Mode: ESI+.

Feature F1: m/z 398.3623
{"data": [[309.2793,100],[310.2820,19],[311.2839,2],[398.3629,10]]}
Tentatively CCCCCCCCC=CCCCCCCCC(=O)OCC[N+](C)(C)CCO or a related isomer (C24H48NO3, [M]+). Class: Fatty Acyls. (p = 0.58). Elutes at 8.4 min.
Peak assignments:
- m/z 398.3629 precursor
- m/z 309.2793 C20H37O2+ loss of C4H11NO
Ranked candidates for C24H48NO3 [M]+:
- 0.58 CCCCCCCCC=CCCCCCCCC(=O)OCC[N+](C)(C)CCO
- 0.42 something else

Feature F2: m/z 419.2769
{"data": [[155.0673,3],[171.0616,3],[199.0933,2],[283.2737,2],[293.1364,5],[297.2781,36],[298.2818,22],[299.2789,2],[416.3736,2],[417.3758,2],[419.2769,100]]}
Tentative composition C23H40NaO5+. Another ion of the same compound would help confirm this. (p = 0.67). Elutes at 8.5 min.
Peak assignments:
- m/z 419.2769 precursor
- m/z 297.2781 C19H37O2+
- m/z 293.1364 C14H22NaO5+
- m/z 199.0933 C8H16NaO4+
- m/z 171.0616 C6H12NaO4+
- m/z 155.0673 C6H12NaO3+

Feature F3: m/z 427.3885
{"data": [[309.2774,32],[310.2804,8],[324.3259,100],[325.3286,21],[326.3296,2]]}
Tentatively carboxymethyl-dimethyl-[3-(octadecanoylamino)propyl]azanium, CCCCCCCCCCCCCCCCCC(=O)NCCC[N+](C)(C)CC(=O)[O-] or a related isomer (C25H50N2O3, [M+H]+). (p = 0.67). Elutes at 8.5 min.
Peak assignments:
- m/z 324.3259 C21H42NO+
- m/z 309.2774 C20H37O2+
Ranked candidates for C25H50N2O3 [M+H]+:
- 0.67 carboxymethyl-dimethyl-[3-(octadecanoylamino)propyl]azanium, CCCCCCCCCCCCCCCCCC(=O)NCCC[N+](C)(C)CC(=O)[O-]
- 0.06 CC(C)CCCCCCCCCCCCCCC(=O)NCCC[N+](C)(C)CC(=O)[O-]
- 0.27 something else

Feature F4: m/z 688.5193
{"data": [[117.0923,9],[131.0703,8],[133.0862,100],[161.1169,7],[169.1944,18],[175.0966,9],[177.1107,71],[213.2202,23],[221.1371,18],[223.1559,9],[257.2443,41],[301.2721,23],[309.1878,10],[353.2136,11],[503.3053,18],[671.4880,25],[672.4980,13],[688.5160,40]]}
Ion C34H74NO12+, likely [M+NH4]+ of C34H70O12; structure open. Class: Organooxygen compounds. (p = 0.83). Elutes at 8.6 min.
Peak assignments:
- m/z 688.5160 precursor
- m/z 671.4880 C34H71O12+ loss of NH3
- m/z 503.3053 C22H47O12+
- m/z 301.2721 C18H37O3+
- m/z 257.2443 C16H33O2+
- m/z 221.1371 C10H21O5+
- m/z 213.2202 C14H29O+
- m/z 177.1107 C8H17O4+
- m/z 175.0966 C8H15O4+
- m/z 169.1944 C12H25+
- m/z 161.1169 C8H17O3+
- m/z 133.0862 C6H13O3+
- m/z 131.0703 C6H11O3+
- m/z 117.0923 C6H13O2+
Ranked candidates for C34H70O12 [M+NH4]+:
- 0.48 CCCCCCCCCCCCOCCOCCOCCOCCOCCOCCOCCOCCOCCOCCOCCO
- 0.52 something else

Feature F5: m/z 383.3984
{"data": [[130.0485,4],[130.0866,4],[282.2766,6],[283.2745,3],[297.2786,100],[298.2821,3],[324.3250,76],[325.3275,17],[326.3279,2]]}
Ion formula C24H51N2O+; adduct and structure open. Much of the strong signal is not assigned to this ion. Elutes at 8.6 min.

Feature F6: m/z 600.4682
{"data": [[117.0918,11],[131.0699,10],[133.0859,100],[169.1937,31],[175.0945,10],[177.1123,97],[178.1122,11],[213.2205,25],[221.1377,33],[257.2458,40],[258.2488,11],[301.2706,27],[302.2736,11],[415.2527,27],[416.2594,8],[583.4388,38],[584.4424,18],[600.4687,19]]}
Tentatively Polidocanol, CCCCCCCCCCCCOCCOCCOCCOCCOCCOCCOCCOCCOCCO or a related isomer (C30H62O10, [M+NH4]+). Class: Organooxygen compounds. (p = 0.58). Elutes at 8.6 min.
Peak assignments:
- m/z 600.4687 precursor
- m/z 583.4388 C30H63O10+ loss of NH3
- m/z 415.2527 C18H39O10+
- m/z 301.2706 C18H37O3+
- m/z 257.2458 C16H33O2+
- m/z 221.1377 C10H21O5+
- m/z 213.2205 C14H29O+
- m/z 177.1123 C8H17O4+
- m/z 175.0945 C8H15O4+
- m/z 169.1937 C12H25+
- m/z 133.0859 C6H13O3+
- m/z 131.0699 C6H11O3+
- m/z 117.0918 C6H13O2+
Ranked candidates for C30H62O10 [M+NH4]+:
- 0.58 Polidocanol, CCCCCCCCCCCCOCCOCCOCCOCCOCCOCCOCCOCCOCCO
- 0.42 something else

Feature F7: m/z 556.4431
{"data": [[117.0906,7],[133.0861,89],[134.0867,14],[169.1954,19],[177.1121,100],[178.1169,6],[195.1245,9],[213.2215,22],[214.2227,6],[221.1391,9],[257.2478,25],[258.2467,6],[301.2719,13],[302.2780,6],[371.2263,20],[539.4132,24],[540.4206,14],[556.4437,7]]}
Tentatively Octaethylene glycol monododecyl ether, CCCCCCCCCCCCOCCOCCOCCOCCOCCOCCOCCOCCO or a related isomer (C28H58O9, [M+NH4]+). Class: Organooxygen compounds. (p = 0.59). Elutes at 8.6 min.
Peak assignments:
- m/z 556.4437 precursor
- m/z 539.4132 C28H59O9+ loss of NH3
- m/z 371.2263 C16H35O9+
- m/z 301.2719 C18H37O3+
- m/z 257.2478 C16H33O2+
- m/z 221.1391 C10H21O5+
- m/z 213.2215 C14H29O+
- m/z 177.1121 C8H17O4+
- m/z 169.1954 C12H25+
- m/z 133.0861 C6H13O3+
- m/z 117.0906 C6H13O2+
Ranked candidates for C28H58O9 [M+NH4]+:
- 0.59 Octaethylene glycol monododecyl ether, CCCCCCCCCCCCOCCOCCOCCOCCOCCOCCOCCOCCO
- 0.41 something else

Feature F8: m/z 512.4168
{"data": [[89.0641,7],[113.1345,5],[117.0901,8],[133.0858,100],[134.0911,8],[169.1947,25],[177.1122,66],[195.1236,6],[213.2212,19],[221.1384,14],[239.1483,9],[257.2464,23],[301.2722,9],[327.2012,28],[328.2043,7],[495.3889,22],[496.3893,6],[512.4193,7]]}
Tentatively Dodecylheptaglycol, CCCCCCCCCCCCOCCOCCOCCOCCOCCOCCOCCO or a related isomer (C26H54O8, [M+NH4]+). Class: Organooxygen compounds. (p = 0.64). Elutes at 8.7 min.
Peak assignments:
- m/z 512.4193 precursor
- m/z 496.3893 C25H54NO8+ loss of CH4
- m/z 495.3889 C26H55O8+ loss of NH3
- m/z 327.2012 C14H31O8+
- m/z 257.2464 C16H33O2+
- m/z 239.1483 C10H23O6+
- m/z 221.1384 C10H21O5+
- m/z 213.2212 C14H29O+
- m/z 195.1236 C8H19O5+
- m/z 177.1122 C8H17O4+
- m/z 169.1947 C12H25+
- m/z 133.0858 C6H13O3+
- m/z 117.0901 C6H13O2+
Ranked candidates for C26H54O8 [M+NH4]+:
- 0.64 Dodecylheptaglycol, CCCCCCCCCCCCOCCOCCOCCOCCOCCOCCOCCO
- 0.36 something else

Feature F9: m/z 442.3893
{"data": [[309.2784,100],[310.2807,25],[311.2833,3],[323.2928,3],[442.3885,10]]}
Tentative composition C26H52NO4+. A better scan would help confirm this. (p = 0.87). Elutes at 8.7 min.
Peak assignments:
- m/z 442.3885 precursor
- m/z 309.2784 C20H37O2+

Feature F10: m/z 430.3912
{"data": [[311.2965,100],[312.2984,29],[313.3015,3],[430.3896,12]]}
Tentatively bis(2-hydroxyethyl)-methyl-(2-octadecanoyloxyethyl)azanium, CCCCCCCCCCCCCCCCCC(=O)OCC[N+](C)(CCO)CCO or a related isomer (C25H52NO4, [M]+). (p = 0.62). Elutes at 8.8 min.
Peak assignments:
- m/z 430.3896 precursor
- m/z 311.2965 C20H39O2+
Ranked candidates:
- 0.62 bis(2-hydroxyethyl)-methyl-(2-octadecanoyloxyethyl)azanium, CCCCCCCCCCCCCCCCCC(=O)OCC[N+](C)(CCO)CCO as [M]+
- 0.04 2-(2-prop-2-enoxyethoxy)ethyl octadecanoate, C=CCOCCOCCOC(=O)CCCCCCCCCCCCCCCCC as [M+NH4]+
- 0.03 2-[2-[2-(methylamino)ethoxy]ethoxy]ethyl octadecanoate, CCCCCCCCCCCCCCCCCC(=O)OCCOCCOCCNC as [M+H]+
- 0.31 something else

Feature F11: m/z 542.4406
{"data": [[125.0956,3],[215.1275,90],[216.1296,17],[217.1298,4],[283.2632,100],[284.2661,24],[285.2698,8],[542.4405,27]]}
Tentative composition C31H60NO6+. (p = 0.67). Elutes at 8.8 min.
Peak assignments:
- m/z 542.4405 precursor
- m/z 283.2632 C18H35O2+
- m/z 215.1275 C11H19O4+
Ranked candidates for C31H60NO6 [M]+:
- 0.15 CCCCCCCCCCCCCCCC(=O)OCC[N+](C)(C)CCOC(=O)CCCCCCCC(=O)O (in silico)
- 0.85 something else

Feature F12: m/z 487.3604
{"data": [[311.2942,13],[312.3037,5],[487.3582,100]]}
Ion C25H52NaO7+, likely [M+Na]+ of C25H52O7; structure open. Another ion of the same compound would help confirm this. (p = 0.74). Elutes at 8.9 min.
Peak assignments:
- m/z 487.3582 precursor
- m/z 311.2942 C20H39O2+

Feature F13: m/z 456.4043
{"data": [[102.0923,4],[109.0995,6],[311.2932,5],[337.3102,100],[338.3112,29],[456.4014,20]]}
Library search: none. Formula candidates: C27H54NO4+ 0.58. Assuming C27H54NO4+: fragments: 337.3102 C22H41O2+, 311.2932 C20H39O2+, 109.0995 C8H13+, 102.0923 C5H12NO+. Elutes at 9.0 min.

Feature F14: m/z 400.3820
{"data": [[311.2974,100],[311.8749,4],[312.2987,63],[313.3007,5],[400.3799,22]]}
Tentatively 2-hydroxyethyl-dimethyl-(2-octadecanoyloxyethyl)azanium, CCCCCCCCCCCCCCCCCC(=O)OCC[N+](C)(C)CCO or a related isomer (C24H50NO3, [M]+). (p = 0.59). Elutes at 9.0 min.
Peak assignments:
- m/z 400.3799 precursor
- m/z 311.2974 C20H39O2+ loss of C4H11NO
Ranked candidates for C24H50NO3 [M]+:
- 0.59 2-hydroxyethyl-dimethyl-(2-octadecanoyloxyethyl)azanium, CCCCCCCCCCCCCCCCCC(=O)OCC[N+](C)(C)CCO
- 0.41 something else

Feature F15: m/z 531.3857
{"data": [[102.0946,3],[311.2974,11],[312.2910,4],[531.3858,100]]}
Tentative composition C27H56NaO8+. Another ion of the same compound would help confirm this. (p = 0.74). Elutes at 9.1 min.
Peak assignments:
- m/z 531.3858 precursor
- m/z 311.2974 C20H39O2+

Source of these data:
Organism listed for the study: Homo sapiens
Instrument: maXis
This injection: health: asthma; material: child mattress dust
Data set: Mattress Dust
